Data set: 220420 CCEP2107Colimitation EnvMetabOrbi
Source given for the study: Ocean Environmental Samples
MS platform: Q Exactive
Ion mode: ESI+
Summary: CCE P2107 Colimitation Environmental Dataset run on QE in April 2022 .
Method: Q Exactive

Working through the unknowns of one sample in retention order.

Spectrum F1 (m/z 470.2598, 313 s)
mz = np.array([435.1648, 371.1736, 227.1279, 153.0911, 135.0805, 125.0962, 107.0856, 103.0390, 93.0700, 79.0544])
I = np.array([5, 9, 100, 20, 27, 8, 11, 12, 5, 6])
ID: Tentative composition C20H40NO11+. (p = 0.56).
Fragment ions: 227.1279: C12H19O4+ | 153.0911: C9H13O2+ | 135.0805: C9H11O+ | 125.0962: C8H13O+ | 107.0856: C8H11+ | 103.0390: C4H7O3+ | 93.0700: C7H9+ | 79.0544: C6H7+

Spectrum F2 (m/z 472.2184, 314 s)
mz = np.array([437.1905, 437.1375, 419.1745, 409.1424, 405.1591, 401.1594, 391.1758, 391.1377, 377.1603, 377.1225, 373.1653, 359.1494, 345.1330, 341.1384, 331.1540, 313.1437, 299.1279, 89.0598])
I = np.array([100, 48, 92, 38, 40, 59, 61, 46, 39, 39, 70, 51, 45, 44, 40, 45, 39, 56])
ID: Ion C22H34NO10+, likely [M+NH4]+ of C22H30O10; structure open. (p = 0.92).
Fragment ions: 401.1594: C22H25O7+ (loss of H9NO3) | 391.1758: C21H27O7+ (loss of CH7NO3) | 377.1603: C20H25O7+ (loss of C2H9NO3) | 377.1225: C19H21O8+ (loss of C3H13NO2) | 373.1653: C21H25O6+ (loss of CH9NO4) | 359.1494: C20H23O6+ (loss of C2H11NO4) | 345.1330: C19H21O6+ (loss of C3H13NO4) | 341.1384: C20H21O5+ (loss of C2H13NO5) | 331.1540: C19H23O5+ (loss of C3H11NO5) | 313.1437: C19H21O4+ (loss of C3H13NO6) | 89.0598: C4H9O2+

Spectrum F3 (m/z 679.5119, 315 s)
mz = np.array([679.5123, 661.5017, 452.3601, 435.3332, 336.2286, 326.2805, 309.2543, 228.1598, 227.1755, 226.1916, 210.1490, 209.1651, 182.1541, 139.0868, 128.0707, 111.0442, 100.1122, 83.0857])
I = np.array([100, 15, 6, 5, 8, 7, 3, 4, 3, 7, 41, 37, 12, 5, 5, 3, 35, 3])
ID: [M+H]+ of C36H66N6O6; a weak lead is O=C1CCCCC(=O)NCCCCCCNC(=O)CCCCC(=O)NCCCCCCNC(=O)CCCCC(=O)NCCCCCCN1 or something close to it. Likely class: Lactams. (p = 0.51).
Fragment ions: 679.5123: precursor | 661.5017: C36H65N6O5+ (loss of H2O) | 452.3601: C24H46N5O3+ | 435.3332: C24H43N4O3+ | 336.2286: C18H30N3O3+ | 326.2805: C18H36N3O2+ | 309.2543: C18H33N2O2+ | 228.1598: C12H22NO3+ | 227.1755: C12H23N2O2+ | 226.1916: C12H24N3O+ | 210.1490: C12H20NO2+ | 209.1651: C12H21N2O+ | 182.1541: C11H20NO+ | 139.0868: C7H11N2O+ | 128.0707: C6H10NO2+ | 111.0442: C6H7O2+ | 100.1122: C6H14N+ | 83.0857: C6H11+
Ranked candidates for C36H66N6O6 [M+H]+: 35% O=C1CCCCC(=O)NCCCCCCNC(=O)CCCCC(=O)NCCCCCCNC(=O)CCCCC(=O)NCCCCCCN1 | 65% something else

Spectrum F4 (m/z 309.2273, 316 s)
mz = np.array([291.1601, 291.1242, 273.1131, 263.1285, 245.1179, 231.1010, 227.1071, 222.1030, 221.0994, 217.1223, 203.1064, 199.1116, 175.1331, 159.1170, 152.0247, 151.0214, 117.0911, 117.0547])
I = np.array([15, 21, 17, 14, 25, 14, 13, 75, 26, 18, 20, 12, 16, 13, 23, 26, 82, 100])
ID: Ion C15H33O6+, likely [M+H]+ of C15H32O6; structure open. Much of the strong signal is not assigned to this ion.

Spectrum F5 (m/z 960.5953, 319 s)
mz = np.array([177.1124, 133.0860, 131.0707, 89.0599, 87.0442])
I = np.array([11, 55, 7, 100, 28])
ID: Likely OCCOCCOCCOCCOCCOCCOCCOCCOCCOCCOCCOCCOCCOCCOCCOCCOCCOCCOCCOCCOCCO (C42H86O22, [M+NH4]+). (p = 0.77).
Fragment ions: 177.1124: C8H17O4+ from *CCOCCOCCOCCO | 131.0707: C6H11O3+ | 89.0599: C4H9O2+ from *CCOCCO | 87.0442: C4H7O2+
Ranked candidates for C42H86O22 [M+NH4]+: 77% OCCOCCOCCOCCOCCOCCOCCOCCOCCOCCOCCOCCOCCOCCOCCOCCOCCOCCOCCOCCOCCO | 23% something else

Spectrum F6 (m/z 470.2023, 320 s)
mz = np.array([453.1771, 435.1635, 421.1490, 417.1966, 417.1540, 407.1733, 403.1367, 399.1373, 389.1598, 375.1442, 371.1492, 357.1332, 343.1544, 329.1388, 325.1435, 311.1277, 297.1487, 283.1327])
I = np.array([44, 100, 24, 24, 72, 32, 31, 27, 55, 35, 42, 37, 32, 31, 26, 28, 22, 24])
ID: Composition C22H32NO10+; not identified further. (p = 0.99).
Fragment ions: 453.1771: C22H29O10+ (loss of NH3) | 421.1490: C21H25O9+ (loss of CH7NO) | 417.1540: C22H25O8+ (loss of 2 H2O + NH3) | 389.1598: C21H25O7+ (loss of CH7NO3) | 375.1442: C20H23O7+ (loss of C2H9NO3) | 371.1492: C21H23O6+ (loss of CH9NO4) | 357.1332: C20H21O6+ (loss of C2H11NO4) | 343.1544: C20H23O5+ (loss of C2H9NO5) | 329.1388: C19H21O5+ (loss of C3H11NO5) | 325.1435: C20H21O4+ (loss of C2H11NO6) | 311.1277: C19H19O4+ (loss of C3H13NO6) | 297.1487: C19H21O3+ (loss of C3H11NO7)

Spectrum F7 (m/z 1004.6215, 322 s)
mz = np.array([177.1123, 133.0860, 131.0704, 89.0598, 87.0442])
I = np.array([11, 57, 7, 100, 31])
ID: Likely OCCOCCOCCOCCOCCOCCOCCOCCOCCOCCOCCOCCOCCOCCOCCOCCOCCOCCOCCOCCOCCOCCO (C44H90O23, [M+NH4]+). Likely class: Organooxygen compounds. (p = 0.75).
Fragment ions: 177.1123: C8H17O4+ from *CCOCCOCCOCCO | 131.0704: C6H11O3+ | 89.0598: C4H9O2+ from *CCOCCO | 87.0442: C4H7O2+
Ranked candidates for C44H90O23 [M+NH4]+: 75% OCCOCCOCCOCCOCCOCCOCCOCCOCCOCCOCCOCCOCCOCCOCCOCCOCCOCCOCCOCCOCCOCCO | 25% something else

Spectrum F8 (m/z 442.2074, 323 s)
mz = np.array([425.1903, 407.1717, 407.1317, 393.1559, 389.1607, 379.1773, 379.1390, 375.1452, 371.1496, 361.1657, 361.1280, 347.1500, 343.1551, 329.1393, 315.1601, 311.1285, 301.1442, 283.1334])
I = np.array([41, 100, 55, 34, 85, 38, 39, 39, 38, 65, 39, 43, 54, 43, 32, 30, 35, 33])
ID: Ion C21H32NO9+, likely [M+NH4]+ of C21H28O9; structure open. (p = 0.97).
Fragment ions: 393.1559: C20H25O8+ (loss of CH7NO) | 389.1607: C21H25O7+ (loss of 2 H2O + NH3) | 379.1390: C19H23O8+ (loss of C2H9NO) | 375.1452: C20H23O7+ (loss of CH9NO2) | 371.1496: C21H23O6+ (loss of H9NO3) | 361.1657: C20H25O6+ (loss of CH7NO3) | 361.1280: C19H21O7+ (loss of C2H11NO2) | 347.1500: C19H23O6+ (loss of C2H9NO3) | 343.1551: C20H23O5+ (loss of CH9NO4) | 329.1393: C19H21O5+ (loss of C2H11NO4) | 315.1601: C19H23O4+ (loss of C2H9NO5) | 311.1285: C19H19O4+ (loss of C2H13NO5) | 301.1442: C18H21O4+ (loss of C3H11NO5) | 283.1334: C18H19O3+ (loss of C3H13NO6)

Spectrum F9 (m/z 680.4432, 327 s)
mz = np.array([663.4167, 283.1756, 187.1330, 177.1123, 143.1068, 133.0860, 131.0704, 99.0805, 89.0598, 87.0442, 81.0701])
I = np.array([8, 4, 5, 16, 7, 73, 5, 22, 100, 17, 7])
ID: [M+NH4]+ of C30H62O15; a weak lead is OCCOCCOCCOCCOCCOCCOCCCCOCCOCCOCCOCCOCCOCCOCCO or something close to it. Likely class: Organooxygen compounds. (p = 0.52).
Fragment ions: 663.4167: C30H63O15+ (loss of NH3) | 283.1756: C12H27O7+ | 187.1330: C10H19O3+ | 177.1123: C8H17O4+ | 143.1068: C8H15O2+ | 131.0704: C6H11O3+ | 99.0805: C6H11O+ | 89.0598: C4H9O2+ | 87.0442: C4H7O2+ | 81.0701: C6H9+
Ranked candidates for C30H62O15 [M+NH4]+: 30% CCOCCOCCOCCOCCOCCOCCOCCOCCOCCOCCOCCOCCOCCOCCO | 17% OCCOCCOCCOCCOCCOCCOCCCCOCCOCCOCCOCCOCCOCCOCCO | 53% something else

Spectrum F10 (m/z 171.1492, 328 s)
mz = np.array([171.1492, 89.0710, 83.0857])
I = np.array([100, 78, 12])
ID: Ion C9H19N2O+, likely [M+H]+ of C9H18N2O; structure open. (p = 0.93).
Fragment ions: 171.1492: precursor | 89.0710: C3H9N2O+ (loss of C6H10) | 83.0857: C6H11+ (loss of C3H8N2O)
Ranked candidates for C9H18N2O [M+H]+: 8% 2-amino-N-cyclohexylpropanamide, CC(N)C(=O)NC1CCCCC1 | 4% 2-(methylamino)-N-(1-methylcyclopentyl)acetamide, CNCC(=O)NC1(C)CCCC1 | 4% 1-Cyclohexyl-3-ethylurea, CCNC(=O)NC1CCCCC1 | 84% something else

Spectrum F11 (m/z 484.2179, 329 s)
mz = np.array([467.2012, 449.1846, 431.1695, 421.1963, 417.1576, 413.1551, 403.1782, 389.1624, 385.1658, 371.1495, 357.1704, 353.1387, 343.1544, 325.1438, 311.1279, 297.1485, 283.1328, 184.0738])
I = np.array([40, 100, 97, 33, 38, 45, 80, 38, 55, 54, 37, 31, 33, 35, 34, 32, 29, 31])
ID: No formula scored well. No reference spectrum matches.

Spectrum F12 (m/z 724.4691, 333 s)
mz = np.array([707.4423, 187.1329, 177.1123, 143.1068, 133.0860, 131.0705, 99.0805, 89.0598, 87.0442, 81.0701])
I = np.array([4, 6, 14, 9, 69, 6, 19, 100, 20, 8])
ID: Tentative composition C32H70NO16+. (p = 0.59).
Fragment ions: 707.4423: C32H67O16+ (loss of NH3) | 187.1329: C10H19O3+ | 177.1123: C8H17O4+ | 143.1068: C8H15O2+ | 131.0705: C6H11O3+ | 99.0805: C6H11O+ | 89.0598: C4H9O2+ | 87.0442: C4H7O2+ | 81.0701: C6H9+
Ranked candidates for C32H66O16 [M+NH4]+: 11% OCCOCCOCCOCCOCCOCCOCCOCCCCOCCOCCOCCOCCOCCOCCOCCO (in silico) | 4% CCOCCOCCOCCOCCOCCOCCOCCOCCOCCOCCOCCOCCOCCOCCOCCO | 85% something else

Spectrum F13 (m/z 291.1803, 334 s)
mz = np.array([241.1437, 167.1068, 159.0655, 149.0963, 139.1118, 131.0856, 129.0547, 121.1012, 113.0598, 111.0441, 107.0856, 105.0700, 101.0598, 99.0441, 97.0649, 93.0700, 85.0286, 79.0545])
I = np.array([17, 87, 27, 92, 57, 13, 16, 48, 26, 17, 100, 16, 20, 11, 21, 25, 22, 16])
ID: Ion C14H27O6+, likely [M+H]+ of C14H26O6; structure open. (p = 0.88).
Fragment ions: 241.1437: C13H21O4+ (loss of CH6O2) | 159.0655: C7H11O4+ (loss of C7H16O2) | 149.0963: C10H13O+ (loss of C4H14O5) | 139.1118: C9H15O+ (loss of C5H12O5) | 131.0856: C10H11+ (loss of C4H16O6) | 129.0547: C6H9O3+ (loss of C8H18O3) | 121.1012: C9H13+ (loss of C5H14O6) | 113.0598: C6H9O2+ (loss of C8H18O4) | 111.0441: C6H7O2+ (loss of C8H20O4) | 107.0856: C8H11+ (loss of C6H16O6) | 105.0700: C8H9+ (loss of C6H18O6) | 101.0598: C5H9O2+ (loss of C9H18O4) | 99.0441: C5H7O2+ (loss of C9H20O4) | 97.0649: C6H9O+ (loss of C8H18O5) | 93.0700: C7H9+ (loss of C7H18O6) | 85.0286: C4H5O2+ | 79.0545: C6H7+

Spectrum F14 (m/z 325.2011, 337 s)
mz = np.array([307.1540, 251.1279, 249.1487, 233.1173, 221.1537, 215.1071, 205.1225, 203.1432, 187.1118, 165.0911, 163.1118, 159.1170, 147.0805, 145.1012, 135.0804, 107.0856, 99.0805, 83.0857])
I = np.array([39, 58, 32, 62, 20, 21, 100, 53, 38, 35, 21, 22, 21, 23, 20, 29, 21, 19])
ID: Ion C18H29O5+, likely [M+H]+ of C18H28O5; structure open. (p = 0.85).
Fragment ions: 251.1279: C14H19O4+ (loss of C4H10O) | 249.1487: C15H21O3+ (loss of C3H8O2) | 221.1537: C14H21O2+ (loss of C4H8O3) | 205.1225: C13H17O2+ (loss of C5H12O3) | 203.1432: C14H19O+ (loss of C4H10O4) | 165.0911: C10H13O2+ (loss of C8H16O3) | 163.1118: C11H15O+ (loss of C7H14O4) | 159.1170: C12H15+ (loss of C6H14O5) | 147.0805: C10H11O+ (loss of C8H18O4) | 145.1012: C11H13+ (loss of C7H16O5) | 135.0804: C9H11O+ (loss of C9H18O4) | 107.0856: C8H11+ | 99.0805: C6H11O+ | 83.0857: C6H11+

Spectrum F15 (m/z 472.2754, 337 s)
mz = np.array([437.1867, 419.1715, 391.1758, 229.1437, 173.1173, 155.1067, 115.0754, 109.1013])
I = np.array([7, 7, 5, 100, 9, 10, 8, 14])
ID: Tentative composition C20H42NO11+. (p = 0.67).
Fragment ions: 229.1437: C12H21O4+ | 173.1173: C9H17O3+ | 155.1067: C9H15O2+ | 115.0754: C6H11O2+ | 109.1013: C8H13+

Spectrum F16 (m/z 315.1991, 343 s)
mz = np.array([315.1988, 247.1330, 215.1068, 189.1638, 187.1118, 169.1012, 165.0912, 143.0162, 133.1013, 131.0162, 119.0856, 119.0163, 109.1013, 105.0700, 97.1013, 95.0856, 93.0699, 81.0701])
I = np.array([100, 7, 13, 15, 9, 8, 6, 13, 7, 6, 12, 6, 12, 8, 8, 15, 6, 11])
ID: By mass alone: 109.1013 C8H13+, 105.0700 C8H9+, 97.1013 C7H13+, 95.0856 C7H11+, 93.0699 C7H9+, 81.0701 C6H9+. Tentative formulas, best first: C17H31O3S+ (84% of fragment height). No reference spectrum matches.

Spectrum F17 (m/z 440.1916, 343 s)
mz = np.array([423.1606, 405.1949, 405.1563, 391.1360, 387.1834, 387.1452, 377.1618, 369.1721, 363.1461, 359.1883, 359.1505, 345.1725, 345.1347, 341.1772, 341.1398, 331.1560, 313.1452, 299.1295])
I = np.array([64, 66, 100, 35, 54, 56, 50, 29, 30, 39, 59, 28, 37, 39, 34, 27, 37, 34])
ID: Composition C21H30NO9+; not identified further. This scan alone may not settle the call.

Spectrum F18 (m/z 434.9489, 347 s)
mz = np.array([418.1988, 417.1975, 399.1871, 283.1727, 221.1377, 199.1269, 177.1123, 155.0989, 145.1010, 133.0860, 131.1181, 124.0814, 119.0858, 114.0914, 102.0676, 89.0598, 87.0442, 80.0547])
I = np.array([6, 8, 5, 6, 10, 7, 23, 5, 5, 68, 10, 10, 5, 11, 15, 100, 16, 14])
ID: By mass alone: 145.1010 C11H13+, 131.1181 C6H15N2O+, 119.0858 C9H11+, 114.0914 C6H12NO+, 89.0598 C4H9O2+, 87.0442 C4H7O2+. Often a marker: 89.0598 (polyethylene glycol unit); isomers are possible. No formula scored well. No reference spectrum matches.

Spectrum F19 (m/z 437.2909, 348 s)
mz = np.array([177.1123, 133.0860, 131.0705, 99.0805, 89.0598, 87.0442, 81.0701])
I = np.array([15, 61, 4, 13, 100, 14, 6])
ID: By mass alone: 99.0805 C6H11O+, 89.0598 C4H9O2+, 87.0442 C4H7O2+, 81.0701 C6H9+. Often a marker: 89.0598 (polyethylene glycol unit); isomers are possible. Tentative formulas, best first: C25H41O6+ (70% of fragment height). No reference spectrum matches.

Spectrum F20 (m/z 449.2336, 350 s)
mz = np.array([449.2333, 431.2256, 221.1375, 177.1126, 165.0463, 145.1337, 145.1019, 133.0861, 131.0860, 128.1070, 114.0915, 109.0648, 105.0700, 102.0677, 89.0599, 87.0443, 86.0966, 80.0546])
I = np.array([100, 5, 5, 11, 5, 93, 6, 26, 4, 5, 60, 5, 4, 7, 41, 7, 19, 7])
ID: By mass alone: 145.1337 C7H17N2O+, 128.1070 C7H14NO+, 114.0915 C6H12NO+, 109.0648 C7H9O+, 89.0599 C4H9O2+, 87.0443 C4H7O2+, 86.0966 C5H12N+. Often a marker: 89.0599 (polyethylene glycol unit), 86.0966 (leucine or isoleucine immonium); isomers are possible. No formula scored well. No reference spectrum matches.

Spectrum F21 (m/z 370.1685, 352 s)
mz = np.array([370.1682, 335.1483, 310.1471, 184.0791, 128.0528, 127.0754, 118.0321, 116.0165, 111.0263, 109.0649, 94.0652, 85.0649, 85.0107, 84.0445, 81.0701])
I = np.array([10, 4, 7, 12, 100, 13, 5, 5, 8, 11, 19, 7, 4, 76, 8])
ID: Ion C18H28NO5S+, likely [M+H]+ of C18H27NO5S; structure open. (p = 0.83).
Fragment ions: 370.1682: precursor | 310.1471: C16H24NO3S+ (loss of C2H4O2) | 184.0791: C9H14NOS+ (loss of C9H14O4) | 128.0528: C6H10NS+ | 127.0754: C7H11O2+ | 118.0321: C4H8NOS+ | 116.0165: C4H6NOS+ | 111.0263: C6H7S+ | 109.0649: C7H9O+ | 94.0652: C6H8N+ | 85.0649: C5H9O+ | 85.0107: C4H5S+ | 84.0445: C4H6NO+ | 81.0701: C6H9+

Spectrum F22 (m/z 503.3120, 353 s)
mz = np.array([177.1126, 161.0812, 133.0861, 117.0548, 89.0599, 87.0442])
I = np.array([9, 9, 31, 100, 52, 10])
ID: By mass alone: 161.0812 C7H13O4+, 117.0548 C5H9O3+, 89.0599 C4H9O2+, 87.0442 C4H7O2+. Often a marker: 89.0599 (polyethylene glycol unit); isomers are possible. No formula scored well. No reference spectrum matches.

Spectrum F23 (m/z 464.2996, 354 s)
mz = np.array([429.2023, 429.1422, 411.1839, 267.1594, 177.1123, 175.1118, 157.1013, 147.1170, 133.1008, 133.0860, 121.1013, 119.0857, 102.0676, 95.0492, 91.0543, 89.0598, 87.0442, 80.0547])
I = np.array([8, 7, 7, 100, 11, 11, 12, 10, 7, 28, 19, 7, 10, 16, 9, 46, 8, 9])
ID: By mass alone: 157.1013 C12H13+, 147.1170 C11H15+, 121.1013 C9H13+, 119.0857 C9H11+, 95.0492 C6H7O+, 91.0543 C7H7+, 89.0598 C4H9O2+, 87.0442 C4H7O2+. Often a marker: 89.0598 (polyethylene glycol unit); isomers are possible. Tentative formulas, best first: C26H42NO6+ (78% of fragment height). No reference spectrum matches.

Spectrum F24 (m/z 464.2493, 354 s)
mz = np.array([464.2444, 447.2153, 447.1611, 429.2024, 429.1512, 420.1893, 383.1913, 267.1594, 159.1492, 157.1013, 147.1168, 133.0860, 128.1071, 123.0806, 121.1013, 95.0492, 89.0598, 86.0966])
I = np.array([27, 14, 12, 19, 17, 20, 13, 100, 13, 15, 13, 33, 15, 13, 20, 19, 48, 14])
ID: Ion C21H38NO10+, likely [M+NH4]+ of C21H34O10; structure open. (p = 0.82).
Fragment ions: 464.2444: precursor | 383.1913: C16H31O10+ (loss of C5H7N) | 267.1594: C15H23O4+ (loss of C6H15NO6) | 157.1013: C12H13+ | 147.1168: C11H15+ | 123.0806: C8H11O+ | 121.1013: C9H13+ | 95.0492: C6H7O+ | 89.0598: C4H9O2+

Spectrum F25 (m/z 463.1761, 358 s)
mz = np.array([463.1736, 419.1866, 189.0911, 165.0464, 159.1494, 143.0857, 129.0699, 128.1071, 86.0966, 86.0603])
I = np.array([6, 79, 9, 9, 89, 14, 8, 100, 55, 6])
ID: Tentative composition C21H33Cl2N2O5+. (p = 0.72).
Fragment ions: 463.1736: precursor | 419.1866: C20H33Cl2N2O3+ (loss of CO2) | 189.0911: C12H13O2+ | 165.0464: C10H10Cl+ | 159.1494: C8H19N2O+ | 143.0857: C11H11+ | 129.0699: C10H9+ | 128.1071: C7H14NO+ | 86.0966: C5H12N+ | 86.0603: C4H8NO+
